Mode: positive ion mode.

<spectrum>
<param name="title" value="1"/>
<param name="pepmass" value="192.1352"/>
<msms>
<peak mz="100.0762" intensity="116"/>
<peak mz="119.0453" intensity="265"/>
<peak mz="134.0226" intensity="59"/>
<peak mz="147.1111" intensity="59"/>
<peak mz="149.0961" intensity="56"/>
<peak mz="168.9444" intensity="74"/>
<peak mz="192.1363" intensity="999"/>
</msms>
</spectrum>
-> No confident match or formula. It comes off at 101 s.

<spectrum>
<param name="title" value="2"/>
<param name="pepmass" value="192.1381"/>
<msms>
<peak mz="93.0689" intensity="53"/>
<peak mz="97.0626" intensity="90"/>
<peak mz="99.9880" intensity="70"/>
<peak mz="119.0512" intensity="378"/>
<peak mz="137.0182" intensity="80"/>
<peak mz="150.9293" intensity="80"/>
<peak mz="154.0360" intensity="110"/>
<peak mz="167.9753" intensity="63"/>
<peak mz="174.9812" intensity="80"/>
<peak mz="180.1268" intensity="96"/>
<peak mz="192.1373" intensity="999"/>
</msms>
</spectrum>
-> Best ion formula, uncertain: C12H18NO+. It comes off at 112 s.

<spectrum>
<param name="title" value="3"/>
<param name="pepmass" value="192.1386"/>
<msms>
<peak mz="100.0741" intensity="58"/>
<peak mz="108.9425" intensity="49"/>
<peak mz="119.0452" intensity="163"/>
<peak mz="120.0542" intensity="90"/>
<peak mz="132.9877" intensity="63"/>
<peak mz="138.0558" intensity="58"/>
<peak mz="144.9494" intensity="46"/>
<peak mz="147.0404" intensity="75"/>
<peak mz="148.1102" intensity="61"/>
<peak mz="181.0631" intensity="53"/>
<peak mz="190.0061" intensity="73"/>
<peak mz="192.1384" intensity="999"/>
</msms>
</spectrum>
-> Best ion formula, uncertain: C12H18NO+. It comes off at 155 s.

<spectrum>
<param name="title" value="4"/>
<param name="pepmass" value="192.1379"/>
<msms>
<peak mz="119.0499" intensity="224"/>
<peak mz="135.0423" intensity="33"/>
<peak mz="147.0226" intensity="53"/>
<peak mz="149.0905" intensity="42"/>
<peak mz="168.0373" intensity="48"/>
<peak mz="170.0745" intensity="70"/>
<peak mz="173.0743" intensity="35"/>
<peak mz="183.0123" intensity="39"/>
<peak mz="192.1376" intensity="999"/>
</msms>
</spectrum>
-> Best ion formula, uncertain: C12H18NO+. It comes off at 161 s.

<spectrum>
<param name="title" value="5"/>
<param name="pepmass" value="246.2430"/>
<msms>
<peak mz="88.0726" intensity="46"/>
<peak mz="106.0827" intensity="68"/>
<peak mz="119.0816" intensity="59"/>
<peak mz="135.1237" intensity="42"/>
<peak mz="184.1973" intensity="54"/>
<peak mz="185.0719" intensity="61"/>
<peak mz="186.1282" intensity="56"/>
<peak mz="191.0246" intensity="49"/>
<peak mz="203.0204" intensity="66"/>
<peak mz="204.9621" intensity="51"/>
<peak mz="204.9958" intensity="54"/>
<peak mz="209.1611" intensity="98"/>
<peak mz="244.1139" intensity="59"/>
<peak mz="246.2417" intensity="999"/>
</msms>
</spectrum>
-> The ion is C14H32NO2+. A better scan would help confirm this. It comes off at 235 s.

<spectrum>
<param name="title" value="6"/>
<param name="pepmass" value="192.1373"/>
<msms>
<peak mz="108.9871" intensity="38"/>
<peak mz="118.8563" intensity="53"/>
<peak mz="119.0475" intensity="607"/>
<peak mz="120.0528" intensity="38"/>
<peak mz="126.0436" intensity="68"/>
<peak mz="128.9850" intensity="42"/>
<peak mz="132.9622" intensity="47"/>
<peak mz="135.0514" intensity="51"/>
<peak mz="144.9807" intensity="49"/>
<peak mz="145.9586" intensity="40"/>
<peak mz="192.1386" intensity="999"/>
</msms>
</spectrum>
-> Best ion formula, uncertain: C12H18NO+. A better scan would help confirm this. It comes off at 261 s.

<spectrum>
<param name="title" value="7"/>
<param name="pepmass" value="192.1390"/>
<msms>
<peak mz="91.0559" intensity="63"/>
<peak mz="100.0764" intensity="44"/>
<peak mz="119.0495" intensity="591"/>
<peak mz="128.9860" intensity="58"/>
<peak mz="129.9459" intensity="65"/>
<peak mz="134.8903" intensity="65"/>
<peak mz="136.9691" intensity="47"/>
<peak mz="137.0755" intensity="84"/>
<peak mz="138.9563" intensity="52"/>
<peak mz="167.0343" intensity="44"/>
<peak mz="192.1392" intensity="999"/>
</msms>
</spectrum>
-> Best ion formula, uncertain: C12H18NO+. It comes off at 266 s.
Annotated peaks: 100.0764 C5H10NO+ loss of C7H8; 119.0495 C8H7O+ loss of C4H11N; 192.1392 precursor

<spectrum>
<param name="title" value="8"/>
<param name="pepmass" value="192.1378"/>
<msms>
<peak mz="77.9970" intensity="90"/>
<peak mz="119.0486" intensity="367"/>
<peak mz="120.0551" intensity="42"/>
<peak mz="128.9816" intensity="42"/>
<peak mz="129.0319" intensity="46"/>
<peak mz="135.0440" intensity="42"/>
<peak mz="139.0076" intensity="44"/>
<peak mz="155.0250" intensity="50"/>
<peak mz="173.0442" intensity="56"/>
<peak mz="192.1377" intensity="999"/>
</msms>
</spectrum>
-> [M+H]+ of C12H17NO; best candidate, uncertain: DEET, CCN(CC)C(=O)c1cccc(C)c1. Likely class: Benzene and substituted derivatives. It comes off at 289 s.
Annotated peaks: 77.9970 C4NO+; 119.0486 C8H7O+ loss of C4H11N; 192.1377 precursor
Chance of each structure for C12H17NO [M+H]+: DEET, CCN(CC)C(=O)c1cccc(C)c1: 0.56; other: 0.44

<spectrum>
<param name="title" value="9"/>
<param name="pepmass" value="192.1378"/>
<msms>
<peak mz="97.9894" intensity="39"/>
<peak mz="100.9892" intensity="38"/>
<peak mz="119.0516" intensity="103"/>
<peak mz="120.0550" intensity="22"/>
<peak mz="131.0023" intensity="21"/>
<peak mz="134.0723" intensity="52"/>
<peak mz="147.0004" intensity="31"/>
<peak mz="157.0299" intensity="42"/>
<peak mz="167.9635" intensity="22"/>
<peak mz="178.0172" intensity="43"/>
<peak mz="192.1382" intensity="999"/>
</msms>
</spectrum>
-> Best ion formula, uncertain: C12H18NO+. It comes off at 310 s.

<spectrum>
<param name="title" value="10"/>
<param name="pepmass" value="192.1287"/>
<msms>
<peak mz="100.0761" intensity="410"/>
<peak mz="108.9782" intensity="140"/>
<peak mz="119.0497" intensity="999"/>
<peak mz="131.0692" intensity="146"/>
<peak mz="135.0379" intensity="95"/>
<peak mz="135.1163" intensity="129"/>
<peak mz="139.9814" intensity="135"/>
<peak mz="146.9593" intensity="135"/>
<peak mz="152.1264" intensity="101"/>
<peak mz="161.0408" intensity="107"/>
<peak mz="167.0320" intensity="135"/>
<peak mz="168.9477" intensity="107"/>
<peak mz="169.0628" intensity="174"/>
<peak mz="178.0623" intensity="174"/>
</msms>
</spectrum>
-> Unknown. It comes off at 313 s.

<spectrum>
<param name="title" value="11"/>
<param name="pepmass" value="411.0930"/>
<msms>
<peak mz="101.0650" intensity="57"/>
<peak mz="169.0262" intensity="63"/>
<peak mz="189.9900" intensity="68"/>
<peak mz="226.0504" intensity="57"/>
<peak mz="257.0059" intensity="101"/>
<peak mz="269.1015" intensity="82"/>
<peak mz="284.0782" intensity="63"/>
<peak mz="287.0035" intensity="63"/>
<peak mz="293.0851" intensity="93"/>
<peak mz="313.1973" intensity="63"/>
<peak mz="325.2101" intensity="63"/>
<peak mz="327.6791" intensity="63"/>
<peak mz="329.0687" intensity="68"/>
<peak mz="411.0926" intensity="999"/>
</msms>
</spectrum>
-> Best ion formula, uncertain: C20H15F3N2NaO3+. This ion alone may not settle the call. It comes off at 366 s.
Annotated peaks: 226.0504 C13H8NO3+; 293.0851 C16H12F2N2Na+; 411.0926 precursor

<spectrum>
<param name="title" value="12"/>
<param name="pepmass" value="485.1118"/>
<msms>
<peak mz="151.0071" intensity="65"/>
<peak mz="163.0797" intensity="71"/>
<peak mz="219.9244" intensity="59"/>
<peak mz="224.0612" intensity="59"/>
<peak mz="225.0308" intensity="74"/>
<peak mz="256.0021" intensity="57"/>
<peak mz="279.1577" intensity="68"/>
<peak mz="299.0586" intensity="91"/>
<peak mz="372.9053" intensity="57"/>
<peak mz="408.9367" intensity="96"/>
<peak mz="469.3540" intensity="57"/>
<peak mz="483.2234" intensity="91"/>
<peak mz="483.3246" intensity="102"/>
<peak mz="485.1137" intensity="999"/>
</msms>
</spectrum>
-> Best ion formula, uncertain: C23H21F3N2NaO3S+. This ion alone may not settle the call. It comes off at 410 s.

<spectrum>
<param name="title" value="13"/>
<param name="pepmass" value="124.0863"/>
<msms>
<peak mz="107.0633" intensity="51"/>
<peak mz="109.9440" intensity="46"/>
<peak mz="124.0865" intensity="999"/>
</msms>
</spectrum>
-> The ion is C6H10N3+. A better scan would help confirm this. It comes off at 424 s.

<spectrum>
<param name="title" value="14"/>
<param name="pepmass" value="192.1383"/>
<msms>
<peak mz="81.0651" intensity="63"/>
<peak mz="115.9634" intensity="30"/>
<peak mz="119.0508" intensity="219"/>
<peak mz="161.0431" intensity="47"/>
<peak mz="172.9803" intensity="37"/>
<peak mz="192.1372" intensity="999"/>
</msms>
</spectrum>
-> Best ion formula, uncertain: C12H18NO+. It comes off at 481 s.

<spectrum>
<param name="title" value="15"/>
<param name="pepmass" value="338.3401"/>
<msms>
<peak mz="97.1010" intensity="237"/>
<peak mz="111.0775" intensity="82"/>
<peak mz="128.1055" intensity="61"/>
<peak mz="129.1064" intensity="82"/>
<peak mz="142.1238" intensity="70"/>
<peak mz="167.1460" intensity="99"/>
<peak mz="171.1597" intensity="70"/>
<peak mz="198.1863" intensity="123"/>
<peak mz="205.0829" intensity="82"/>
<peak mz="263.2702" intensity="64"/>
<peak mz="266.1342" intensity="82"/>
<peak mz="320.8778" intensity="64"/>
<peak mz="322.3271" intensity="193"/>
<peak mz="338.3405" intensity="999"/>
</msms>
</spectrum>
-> The ion is C22H44NO+. A better scan would help confirm this. It comes off at 493 s.

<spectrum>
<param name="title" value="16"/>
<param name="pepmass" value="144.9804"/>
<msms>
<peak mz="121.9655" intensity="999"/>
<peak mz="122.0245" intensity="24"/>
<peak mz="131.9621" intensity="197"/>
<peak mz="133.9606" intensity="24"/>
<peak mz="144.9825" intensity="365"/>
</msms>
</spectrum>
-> Likely inorganic or metal-containing ion. It comes off at 508 s.

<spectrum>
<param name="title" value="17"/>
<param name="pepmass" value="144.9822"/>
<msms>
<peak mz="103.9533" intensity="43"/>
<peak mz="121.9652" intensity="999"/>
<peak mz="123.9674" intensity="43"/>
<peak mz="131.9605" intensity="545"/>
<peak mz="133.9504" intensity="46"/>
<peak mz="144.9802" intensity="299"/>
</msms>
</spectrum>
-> Likely inorganic or metal-containing ion. It comes off at 511 s.

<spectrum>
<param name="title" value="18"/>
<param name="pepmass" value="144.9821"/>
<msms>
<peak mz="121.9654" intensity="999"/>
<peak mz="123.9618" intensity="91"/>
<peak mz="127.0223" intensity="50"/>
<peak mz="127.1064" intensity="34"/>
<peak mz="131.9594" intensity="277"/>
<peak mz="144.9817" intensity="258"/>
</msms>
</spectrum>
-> Likely inorganic or metal-containing ion. It comes off at 513 s.

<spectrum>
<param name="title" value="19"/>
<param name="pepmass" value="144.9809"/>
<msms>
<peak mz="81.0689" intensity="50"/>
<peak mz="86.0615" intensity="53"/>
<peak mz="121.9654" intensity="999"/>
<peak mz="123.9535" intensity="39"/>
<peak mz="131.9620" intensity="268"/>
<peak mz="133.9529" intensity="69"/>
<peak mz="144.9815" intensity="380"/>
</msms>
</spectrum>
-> Likely inorganic or metal-containing ion. It comes off at 514 s.

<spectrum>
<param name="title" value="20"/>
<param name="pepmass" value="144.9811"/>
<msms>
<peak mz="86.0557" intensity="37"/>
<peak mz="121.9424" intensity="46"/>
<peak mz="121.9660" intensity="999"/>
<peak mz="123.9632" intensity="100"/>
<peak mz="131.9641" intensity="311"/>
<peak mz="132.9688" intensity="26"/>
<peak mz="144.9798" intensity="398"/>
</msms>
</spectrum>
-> Likely inorganic or metal-containing ion. It comes off at 517 s.

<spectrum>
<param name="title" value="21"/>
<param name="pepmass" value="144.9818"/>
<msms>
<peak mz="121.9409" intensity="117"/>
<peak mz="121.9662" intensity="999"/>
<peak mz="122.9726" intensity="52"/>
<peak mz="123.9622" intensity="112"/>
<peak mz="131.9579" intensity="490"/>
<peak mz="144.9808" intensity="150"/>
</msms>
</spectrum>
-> Likely inorganic or metal-containing ion. It comes off at 519 s.

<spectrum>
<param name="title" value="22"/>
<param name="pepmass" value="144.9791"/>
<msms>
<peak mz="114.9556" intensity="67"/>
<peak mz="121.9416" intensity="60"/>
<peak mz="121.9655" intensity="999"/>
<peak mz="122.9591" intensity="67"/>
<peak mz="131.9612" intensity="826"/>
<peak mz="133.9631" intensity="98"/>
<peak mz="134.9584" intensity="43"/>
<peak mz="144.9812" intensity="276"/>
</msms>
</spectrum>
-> Likely inorganic or metal-containing ion. A better scan would help confirm this. It comes off at 520 s.

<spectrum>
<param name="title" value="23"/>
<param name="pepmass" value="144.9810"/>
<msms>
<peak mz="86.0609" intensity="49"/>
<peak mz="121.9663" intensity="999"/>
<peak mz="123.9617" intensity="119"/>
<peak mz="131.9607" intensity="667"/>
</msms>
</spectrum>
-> Likely inorganic or metal-containing ion. It comes off at 521 s.

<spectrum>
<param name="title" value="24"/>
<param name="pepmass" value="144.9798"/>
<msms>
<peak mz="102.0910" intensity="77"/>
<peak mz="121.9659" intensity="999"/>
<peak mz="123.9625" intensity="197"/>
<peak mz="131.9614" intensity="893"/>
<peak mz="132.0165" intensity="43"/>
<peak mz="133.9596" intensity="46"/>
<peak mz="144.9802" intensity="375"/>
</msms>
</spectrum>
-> Likely inorganic or metal-containing ion. It comes off at 521 s.

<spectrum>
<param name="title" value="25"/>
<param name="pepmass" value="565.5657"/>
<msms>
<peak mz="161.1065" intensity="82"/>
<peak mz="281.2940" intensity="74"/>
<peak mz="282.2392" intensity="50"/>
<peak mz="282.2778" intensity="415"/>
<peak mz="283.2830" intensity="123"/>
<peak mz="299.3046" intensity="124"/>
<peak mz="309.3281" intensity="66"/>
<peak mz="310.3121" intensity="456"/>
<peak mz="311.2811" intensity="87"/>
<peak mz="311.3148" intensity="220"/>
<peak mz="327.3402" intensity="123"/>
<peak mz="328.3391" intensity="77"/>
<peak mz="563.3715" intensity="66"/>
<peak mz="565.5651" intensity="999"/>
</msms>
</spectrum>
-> Best ion formula, uncertain: C36H73N2O2+. It comes off at 525 s.

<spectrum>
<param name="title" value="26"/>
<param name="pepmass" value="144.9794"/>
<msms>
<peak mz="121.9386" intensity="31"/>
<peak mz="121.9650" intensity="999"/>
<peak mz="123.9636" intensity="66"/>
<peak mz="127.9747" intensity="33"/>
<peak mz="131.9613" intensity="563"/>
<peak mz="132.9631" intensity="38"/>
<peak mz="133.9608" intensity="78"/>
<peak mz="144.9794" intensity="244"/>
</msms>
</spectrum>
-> Likely inorganic or metal-containing ion. It comes off at 527 s.

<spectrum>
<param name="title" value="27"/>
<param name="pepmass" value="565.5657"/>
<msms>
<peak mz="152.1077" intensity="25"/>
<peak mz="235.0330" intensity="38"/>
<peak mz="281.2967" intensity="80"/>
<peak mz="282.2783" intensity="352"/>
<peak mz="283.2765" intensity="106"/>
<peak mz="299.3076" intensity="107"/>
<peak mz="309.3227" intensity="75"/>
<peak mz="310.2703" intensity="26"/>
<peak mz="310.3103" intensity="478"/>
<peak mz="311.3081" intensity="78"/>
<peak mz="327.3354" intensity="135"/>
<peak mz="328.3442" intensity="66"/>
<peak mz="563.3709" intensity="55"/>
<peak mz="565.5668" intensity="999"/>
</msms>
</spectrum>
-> Tentatively N-[2-(hexadecanoylamino)ethyl]octadecanamide, CCCCCCCCCCCCCCCCCC(=O)NCCNC(=O)CCCCCCCCCCCCCCC or a related isomer (C36H72N2O2, [M+H]+). A better scan would help confirm this. It comes off at 527 s.
Annotated peaks: 152.1077 C9H14NO+; 282.2783 C18H36NO+; 310.3103 C20H40NO+; 327.3354 C20H43N2O+; 565.5668 precursor
Chance of each structure for C36H72N2O2 [M+H]+: N-[2-(hexadecanoylamino)ethyl]octadecanamide, CCCCCCCCCCCCCCCCCC(=O)NCCNC(=O)CCCCCCCCCCCCCCC: 0.69; other: 0.31

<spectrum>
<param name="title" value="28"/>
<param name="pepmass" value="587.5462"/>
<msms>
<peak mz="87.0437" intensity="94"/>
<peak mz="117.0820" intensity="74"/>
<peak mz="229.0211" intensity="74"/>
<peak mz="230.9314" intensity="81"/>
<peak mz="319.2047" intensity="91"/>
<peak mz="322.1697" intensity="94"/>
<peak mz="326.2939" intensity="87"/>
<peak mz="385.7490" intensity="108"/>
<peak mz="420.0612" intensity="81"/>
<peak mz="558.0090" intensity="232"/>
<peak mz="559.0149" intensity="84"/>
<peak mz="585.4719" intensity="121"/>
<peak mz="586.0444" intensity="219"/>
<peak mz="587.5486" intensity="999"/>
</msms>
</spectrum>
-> Best ion formula, uncertain: C36H72N2NaO2+. This ion alone may not settle the call. It comes off at 527 s.

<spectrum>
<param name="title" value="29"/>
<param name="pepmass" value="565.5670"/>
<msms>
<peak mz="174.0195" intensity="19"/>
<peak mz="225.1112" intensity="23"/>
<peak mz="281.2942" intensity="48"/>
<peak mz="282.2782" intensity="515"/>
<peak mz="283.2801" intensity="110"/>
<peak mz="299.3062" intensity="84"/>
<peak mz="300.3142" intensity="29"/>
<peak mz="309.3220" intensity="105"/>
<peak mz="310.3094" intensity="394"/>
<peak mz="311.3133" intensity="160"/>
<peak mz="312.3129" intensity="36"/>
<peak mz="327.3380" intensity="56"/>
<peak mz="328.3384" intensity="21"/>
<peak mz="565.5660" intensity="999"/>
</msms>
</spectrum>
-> [M+H]+ of C36H72N2O2; probably N-[2-(hexadecanoylamino)ethyl]octadecanamide, CCCCCCCCCCCCCCCCCC(=O)NCCNC(=O)CCCCCCCCCCCCCCC or a near isomer. It comes off at 528 s.
Annotated peaks: 281.2942 C18H37N2+; 282.2782 C18H36NO+; 299.3062 C18H39N2O+; 310.3094 C20H40NO+; 327.3380 C20H43N2O+; 565.5660 precursor
Chance of each structure for C36H72N2O2 [M+H]+: N-[2-(hexadecanoylamino)ethyl]octadecanamide, CCCCCCCCCCCCCCCCCC(=O)NCCNC(=O)CCCCCCCCCCCCCCC: 0.71; other: 0.29

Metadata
This injection: blank injection
